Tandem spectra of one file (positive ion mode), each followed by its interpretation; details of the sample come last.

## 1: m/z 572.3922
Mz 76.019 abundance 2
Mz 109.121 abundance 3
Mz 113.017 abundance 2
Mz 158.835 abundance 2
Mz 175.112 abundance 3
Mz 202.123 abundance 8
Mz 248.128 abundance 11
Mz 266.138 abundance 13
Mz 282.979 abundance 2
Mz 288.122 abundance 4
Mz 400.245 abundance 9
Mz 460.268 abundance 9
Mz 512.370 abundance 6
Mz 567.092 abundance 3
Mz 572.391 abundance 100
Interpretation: Losses from the precursor: C2H4O2 to 512.370. Ranked ion formulas (unconfirmed): C27H59NO9P+ 0.44; C32H55NNaO6+ 0.09. Elutes at 554 s.

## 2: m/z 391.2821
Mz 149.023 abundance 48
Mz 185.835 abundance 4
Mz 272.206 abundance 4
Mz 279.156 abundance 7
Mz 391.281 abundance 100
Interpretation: The ion is C22H40NaO4+. Elutes at 547 s.

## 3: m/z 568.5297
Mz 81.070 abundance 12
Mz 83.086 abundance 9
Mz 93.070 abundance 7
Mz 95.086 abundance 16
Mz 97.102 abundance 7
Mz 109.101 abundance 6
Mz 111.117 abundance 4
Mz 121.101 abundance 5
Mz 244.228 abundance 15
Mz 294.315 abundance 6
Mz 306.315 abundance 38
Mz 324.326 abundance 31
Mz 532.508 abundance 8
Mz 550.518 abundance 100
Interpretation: A weak lead: Cer 35:1;O3, C35H69NO4, [M+H]+. Estimated probability 0.57. Elutes at 652 s.
Assigned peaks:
- 81.070: C6H9+
- 83.086: C6H11+
- 93.070: C7H9+
- 95.086: C7H11+
- 97.102: C7H13+
- 109.101: C8H13+
- 111.117: C8H15+
- 121.101: C9H13+
- 244.228: C14H30NO2+
- 294.315: C20H40N+
- 306.315: C21H40N+
- 324.326: C21H42NO+
- 532.508: C35H66NO2+ loss of 2 H2O
- 550.518: C35H68NO3+ loss of H2O

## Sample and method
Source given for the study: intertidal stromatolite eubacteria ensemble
Acquired on: Q Exactive
Preparation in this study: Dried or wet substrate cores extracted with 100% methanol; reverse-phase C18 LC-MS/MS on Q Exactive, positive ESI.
Extract: methanol (100%)
Material: stromatolite substrate core
Time: day 2
Setting: Middle of pool
Core depth: 3-4cm
Method: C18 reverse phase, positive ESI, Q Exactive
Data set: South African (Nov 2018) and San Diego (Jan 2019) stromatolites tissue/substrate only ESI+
